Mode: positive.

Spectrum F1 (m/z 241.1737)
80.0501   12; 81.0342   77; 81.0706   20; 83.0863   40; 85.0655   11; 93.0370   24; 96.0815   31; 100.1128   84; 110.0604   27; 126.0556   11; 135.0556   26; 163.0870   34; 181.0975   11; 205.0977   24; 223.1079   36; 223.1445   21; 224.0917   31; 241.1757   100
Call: [M+H]+ of C13H24N2S, probably N,N'-Dicyclohexylthiourea, S=C(NC1CCCCC1)NC1CCCCC1. Eluted at 1292 s.

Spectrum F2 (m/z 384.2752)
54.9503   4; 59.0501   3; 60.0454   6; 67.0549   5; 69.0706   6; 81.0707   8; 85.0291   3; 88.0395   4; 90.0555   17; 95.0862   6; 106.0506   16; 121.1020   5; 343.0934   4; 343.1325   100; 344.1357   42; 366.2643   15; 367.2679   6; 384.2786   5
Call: Best ion formula, uncertain: C21H38NO5+. Some main peaks are unassigned, so the spectrum may be mixed. Eluted at 1292 s.

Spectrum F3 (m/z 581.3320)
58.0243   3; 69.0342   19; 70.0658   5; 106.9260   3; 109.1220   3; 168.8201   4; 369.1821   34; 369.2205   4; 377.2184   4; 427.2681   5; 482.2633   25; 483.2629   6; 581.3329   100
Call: Likely formula C30H46N4O6 ([M+Na]+, ion C30H46N4NaO6+). This scan alone may not settle the call. Eluted at 1292 s.
Fragment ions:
- 69.0342 = C4H5O+
- 70.0658 = C4H8N+
- 369.1821 = C21H25N2O4+
- 369.2205 = C25H30NaO+
- 377.2184 = C17H30N4NaO4+
- 581.3329 = precursor

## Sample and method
Source: Cyrtopodium glutiniferum
Mass spectrometer: Q Exactive Plus
Study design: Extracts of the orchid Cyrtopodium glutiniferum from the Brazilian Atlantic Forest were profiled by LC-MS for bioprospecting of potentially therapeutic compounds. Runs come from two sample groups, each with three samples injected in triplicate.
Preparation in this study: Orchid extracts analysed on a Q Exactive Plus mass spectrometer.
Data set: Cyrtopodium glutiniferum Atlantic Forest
